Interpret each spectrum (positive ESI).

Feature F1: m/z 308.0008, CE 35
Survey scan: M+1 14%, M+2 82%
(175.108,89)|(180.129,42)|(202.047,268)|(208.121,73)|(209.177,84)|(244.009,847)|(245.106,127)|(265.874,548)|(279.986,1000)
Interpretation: Reads as inorganic or metal-containing ion. This scan alone may not settle the call. Elutes at 2.3 min.

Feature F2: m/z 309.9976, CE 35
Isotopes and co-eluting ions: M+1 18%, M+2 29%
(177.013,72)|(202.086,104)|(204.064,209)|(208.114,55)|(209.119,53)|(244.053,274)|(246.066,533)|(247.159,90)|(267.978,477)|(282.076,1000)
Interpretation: Reads as inorganic or metal-containing ion. This scan alone may not settle the call. Elutes at 2.3 min.

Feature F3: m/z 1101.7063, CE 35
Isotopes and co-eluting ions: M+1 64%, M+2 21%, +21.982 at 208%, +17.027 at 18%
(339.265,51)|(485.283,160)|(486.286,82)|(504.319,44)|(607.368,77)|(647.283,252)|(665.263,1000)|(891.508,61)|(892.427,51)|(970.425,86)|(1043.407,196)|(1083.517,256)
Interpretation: Tentatively Aureobasidin A, CCC(C)C1NC(=O)C2CCCN2C(=O)C(Cc2ccccc2)N(C)C(=O)C(Cc2ccccc2)NC(=O)C(C(C)C)N(C)C(=O)C(C(C)CC)OC(=O)C(C(C)(C)O)N(C)C(=O)C(CC(C)C)NC(=O)C(C(C)C)N(C)C1=O or a related isomer (C60H92N8O11, [M+H]+). This scan alone may not settle the call. Elutes at 2.3 min.
Fragment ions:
  891.508 C49H71N4O11+
Candidates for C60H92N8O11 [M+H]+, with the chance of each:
  Aureobasidin A, CCC(C)C1NC(=O)C2CCCN2C(=O)C(Cc2ccccc2)N(C)C(=O)C(Cc2ccccc2)NC(=O)C(C(C)C)N(C)C(=O)C(C(C)CC)OC(=O)C(C(C)(C)O)N(C)C(=O)C(CC(C)C)NC(=O)C(C(C)C)N(C)C1=O (52%)
  CCC(C)C1OC(=O)C(C(C)(C)O)N(C)C(=O)C(CC(C)C)NC(=O)C(C(C)C)N(C)C(=O)C(CC(C)C)NC(=O)C2CCCN2C(=O)C(Cc2ccccc2)N(C)C(=O)C(Cc2ccccc2)NC(=O)C(C(C)C)N(C)C1=O (4%)
  CCC(C)C1NC(=O)C2CCCN2C(=O)C(Cc2ccccc2)N(C)C(=O)C(Cc2ccccc2)NC(=O)C(C(C)C)N(C)C(=O)C(C(C)CC)OC(=O)C(C(O)CC)N(C)C(=O)C(CC(C)C)NC(=O)C(C(C)C)N(C)C1=O (3%)
  none of these (41%)

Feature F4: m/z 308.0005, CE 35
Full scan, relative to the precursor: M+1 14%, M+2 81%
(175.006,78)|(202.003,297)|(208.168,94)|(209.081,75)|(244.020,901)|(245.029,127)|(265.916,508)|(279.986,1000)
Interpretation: Reads as inorganic or metal-containing ion. This scan alone may not settle the call. Elutes at 2.3 min.

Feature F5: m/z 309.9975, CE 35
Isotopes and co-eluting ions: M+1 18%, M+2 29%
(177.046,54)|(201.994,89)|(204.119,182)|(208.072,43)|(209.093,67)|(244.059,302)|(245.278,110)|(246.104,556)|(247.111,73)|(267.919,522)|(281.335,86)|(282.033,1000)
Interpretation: Reads as inorganic or metal-containing ion. This scan alone may not settle the call. Elutes at 2.3 min.

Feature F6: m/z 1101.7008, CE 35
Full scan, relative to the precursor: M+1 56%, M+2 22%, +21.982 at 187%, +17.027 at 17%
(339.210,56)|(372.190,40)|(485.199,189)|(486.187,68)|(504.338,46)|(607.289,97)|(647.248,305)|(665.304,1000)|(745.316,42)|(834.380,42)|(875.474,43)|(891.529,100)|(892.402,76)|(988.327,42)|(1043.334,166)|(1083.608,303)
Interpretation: Tentatively Aureobasidin A, CCC(C)C1NC(=O)C2CCCN2C(=O)C(Cc2ccccc2)N(C)C(=O)C(Cc2ccccc2)NC(=O)C(C(C)C)N(C)C(=O)C(C(C)CC)OC(=O)C(C(C)(C)O)N(C)C(=O)C(CC(C)C)NC(=O)C(C(C)C)N(C)C1=O or a related isomer (C60H92N8O11, [M+H]+). This scan alone may not settle the call. Elutes at 2.4 min.
Fragment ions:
  745.316 C38H45N6O10+
Candidates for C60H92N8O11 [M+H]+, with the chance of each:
  Aureobasidin A, CCC(C)C1NC(=O)C2CCCN2C(=O)C(Cc2ccccc2)N(C)C(=O)C(Cc2ccccc2)NC(=O)C(C(C)C)N(C)C(=O)C(C(C)CC)OC(=O)C(C(C)(C)O)N(C)C(=O)C(CC(C)C)NC(=O)C(C(C)C)N(C)C1=O (52%)
  CCC(C)C1OC(=O)C(C(C)(C)O)N(C)C(=O)C(CC(C)C)NC(=O)C(C(C)C)N(C)C(=O)C(CC(C)C)NC(=O)C2CCCN2C(=O)C(Cc2ccccc2)N(C)C(=O)C(Cc2ccccc2)NC(=O)C(C(C)C)N(C)C1=O (4%)
  CCC(C)C1NC(=O)C2CCCN2C(=O)C(Cc2ccccc2)N(C)C(=O)C(Cc2ccccc2)NC(=O)C(C(C)C)N(C)C(=O)C(C(C)CC)OC(=O)C(C(O)CC)N(C)C(=O)C(CC(C)C)NC(=O)C(C(C)C)N(C)C1=O (3%)
  none of these (41%)

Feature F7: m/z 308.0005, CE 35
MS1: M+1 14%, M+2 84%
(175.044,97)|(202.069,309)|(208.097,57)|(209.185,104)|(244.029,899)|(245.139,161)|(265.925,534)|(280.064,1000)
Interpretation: Reads as inorganic or metal-containing ion. This scan alone may not settle the call. Elutes at 2.4 min.

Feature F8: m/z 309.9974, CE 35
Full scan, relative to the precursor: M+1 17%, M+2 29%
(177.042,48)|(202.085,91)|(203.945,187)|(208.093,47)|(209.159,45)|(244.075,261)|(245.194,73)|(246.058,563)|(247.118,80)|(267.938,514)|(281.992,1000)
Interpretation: Reads as inorganic or metal-containing ion. This scan alone may not settle the call. Elutes at 2.4 min.

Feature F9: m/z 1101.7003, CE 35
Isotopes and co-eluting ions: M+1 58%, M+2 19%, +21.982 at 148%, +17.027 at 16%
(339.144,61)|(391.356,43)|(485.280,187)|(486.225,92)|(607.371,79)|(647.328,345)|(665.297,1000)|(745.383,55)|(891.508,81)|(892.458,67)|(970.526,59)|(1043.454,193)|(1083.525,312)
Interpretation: Tentatively Aureobasidin A, CCC(C)C1NC(=O)C2CCCN2C(=O)C(Cc2ccccc2)N(C)C(=O)C(Cc2ccccc2)NC(=O)C(C(C)C)N(C)C(=O)C(C(C)CC)OC(=O)C(C(C)(C)O)N(C)C(=O)C(CC(C)C)NC(=O)C(C(C)C)N(C)C1=O or a related isomer (C60H92N8O11, [M+H]+). This scan alone may not settle the call. Elutes at 2.4 min.
Fragment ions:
  891.508 C49H71N4O11+
Candidates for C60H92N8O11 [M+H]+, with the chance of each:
  Aureobasidin A, CCC(C)C1NC(=O)C2CCCN2C(=O)C(Cc2ccccc2)N(C)C(=O)C(Cc2ccccc2)NC(=O)C(C(C)C)N(C)C(=O)C(C(C)CC)OC(=O)C(C(C)(C)O)N(C)C(=O)C(CC(C)C)NC(=O)C(C(C)C)N(C)C1=O (52%)
  CCC(C)C1OC(=O)C(C(C)(C)O)N(C)C(=O)C(CC(C)C)NC(=O)C(C(C)C)N(C)C(=O)C(CC(C)C)NC(=O)C2CCCN2C(=O)C(Cc2ccccc2)N(C)C(=O)C(Cc2ccccc2)NC(=O)C(C(C)C)N(C)C1=O (4%)
  CCC(C)C1NC(=O)C2CCCN2C(=O)C(Cc2ccccc2)N(C)C(=O)C(Cc2ccccc2)NC(=O)C(C(C)C)N(C)C(=O)C(C(C)CC)OC(=O)C(C(O)CC)N(C)C(=O)C(CC(C)C)NC(=O)C(C(C)C)N(C)C1=O (3%)
  none of these (41%)

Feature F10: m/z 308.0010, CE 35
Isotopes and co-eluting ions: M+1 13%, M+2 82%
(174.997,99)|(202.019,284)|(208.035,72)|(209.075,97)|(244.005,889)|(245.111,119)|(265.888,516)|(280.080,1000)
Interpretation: Reads as inorganic or metal-containing ion. This scan alone may not settle the call. Elutes at 2.4 min.

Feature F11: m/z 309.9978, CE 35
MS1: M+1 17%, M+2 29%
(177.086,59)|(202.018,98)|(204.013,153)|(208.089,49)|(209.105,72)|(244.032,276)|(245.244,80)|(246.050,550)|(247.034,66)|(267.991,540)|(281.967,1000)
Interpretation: Reads as inorganic or metal-containing ion. This scan alone may not settle the call. Elutes at 2.4 min.

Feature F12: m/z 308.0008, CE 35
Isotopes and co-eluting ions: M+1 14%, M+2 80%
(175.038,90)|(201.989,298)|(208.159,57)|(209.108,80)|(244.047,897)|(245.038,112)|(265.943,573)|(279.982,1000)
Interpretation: Reads as inorganic or metal-containing ion. This scan alone may not settle the call. Elutes at 2.4 min.

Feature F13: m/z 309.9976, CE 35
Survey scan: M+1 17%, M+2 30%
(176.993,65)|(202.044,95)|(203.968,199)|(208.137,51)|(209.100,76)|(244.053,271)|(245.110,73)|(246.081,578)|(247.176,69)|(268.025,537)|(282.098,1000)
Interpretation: Reads as inorganic or metal-containing ion. This scan alone may not settle the call. Elutes at 2.4 min.

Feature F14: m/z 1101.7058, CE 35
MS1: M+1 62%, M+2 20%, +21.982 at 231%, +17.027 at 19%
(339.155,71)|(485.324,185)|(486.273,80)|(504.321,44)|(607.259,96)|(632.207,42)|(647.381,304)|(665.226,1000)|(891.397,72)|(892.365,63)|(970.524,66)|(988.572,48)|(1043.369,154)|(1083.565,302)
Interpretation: Tentatively Aureobasidin A, CCC(C)C1NC(=O)C2CCCN2C(=O)C(Cc2ccccc2)N(C)C(=O)C(Cc2ccccc2)NC(=O)C(C(C)C)N(C)C(=O)C(C(C)CC)OC(=O)C(C(C)(C)O)N(C)C(=O)C(CC(C)C)NC(=O)C(C(C)C)N(C)C1=O or a related isomer (C60H92N8O11, [M+H]+). This scan alone may not settle the call. Elutes at 2.4 min.
Fragment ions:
  988.572 C53H78N7O11+ (C7H15N lost)
Candidates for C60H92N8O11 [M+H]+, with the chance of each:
  Aureobasidin A, CCC(C)C1NC(=O)C2CCCN2C(=O)C(Cc2ccccc2)N(C)C(=O)C(Cc2ccccc2)NC(=O)C(C(C)C)N(C)C(=O)C(C(C)CC)OC(=O)C(C(C)(C)O)N(C)C(=O)C(CC(C)C)NC(=O)C(C(C)C)N(C)C1=O (52%)
  CCC(C)C1OC(=O)C(C(C)(C)O)N(C)C(=O)C(CC(C)C)NC(=O)C(C(C)C)N(C)C(=O)C(CC(C)C)NC(=O)C2CCCN2C(=O)C(Cc2ccccc2)N(C)C(=O)C(Cc2ccccc2)NC(=O)C(C(C)C)N(C)C1=O (9%)
  CCC(C)C1NC(=O)C2CCCN2C(=O)C(Cc2ccccc2)N(C)C(=O)C(Cc2ccccc2)NC(=O)C(C(C)C)N(C)C(=O)C(C(C)CC)OC(=O)C(C(O)CC)N(C)C(=O)C(CC(C)C)NC(=O)C(C(C)C)N(C)C1=O (5%)
  CCC(C)C1N=C(O)C2CCCN2C(=O)C(C(O)c2ccccc2)N(C)C(=O)C(Cc2ccccc2)N=C(O)C(C(C)C)N(C)C(=O)C(C(C)CC)OC(=O)C(C(C)C)N(C)C(=O)C(CC(C)C)N=C(O)C(C(C)C)N(C)C1=O (4%)
  none of these (30%)

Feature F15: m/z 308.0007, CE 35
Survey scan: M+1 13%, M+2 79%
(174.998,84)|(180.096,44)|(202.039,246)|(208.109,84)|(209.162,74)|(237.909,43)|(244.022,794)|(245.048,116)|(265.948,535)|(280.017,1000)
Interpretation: Reads as inorganic or metal-containing ion. This scan alone may not settle the call. Elutes at 2.5 min.

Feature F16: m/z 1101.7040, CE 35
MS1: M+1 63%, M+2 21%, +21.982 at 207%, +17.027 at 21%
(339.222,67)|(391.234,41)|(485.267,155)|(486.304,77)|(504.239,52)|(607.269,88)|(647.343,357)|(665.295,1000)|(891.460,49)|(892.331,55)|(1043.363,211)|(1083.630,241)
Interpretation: Tentatively Aureobasidin A, CCC(C)C1NC(=O)C2CCCN2C(=O)C(Cc2ccccc2)N(C)C(=O)C(Cc2ccccc2)NC(=O)C(C(C)C)N(C)C(=O)C(C(C)CC)OC(=O)C(C(C)(C)O)N(C)C(=O)C(CC(C)C)NC(=O)C(C(C)C)N(C)C1=O or a related isomer (C60H92N8O11, [M+H]+). Elutes at 2.5 min.
Fragment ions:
  891.460 C45H63N8O11+
Candidates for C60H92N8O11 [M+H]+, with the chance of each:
  Aureobasidin A, CCC(C)C1NC(=O)C2CCCN2C(=O)C(Cc2ccccc2)N(C)C(=O)C(Cc2ccccc2)NC(=O)C(C(C)C)N(C)C(=O)C(C(C)CC)OC(=O)C(C(C)(C)O)N(C)C(=O)C(CC(C)C)NC(=O)C(C(C)C)N(C)C1=O (57%)
  none of these (43%)

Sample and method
Study organism: Brassica oleracea var. capitata
Mass spectrometer: LTQ-FT (Thermo Fisher Scientific)
Run details: organism: Brassica oleracea var. capitata; cultivar: Satsuki Jouou; tissue: leaf
Dataset: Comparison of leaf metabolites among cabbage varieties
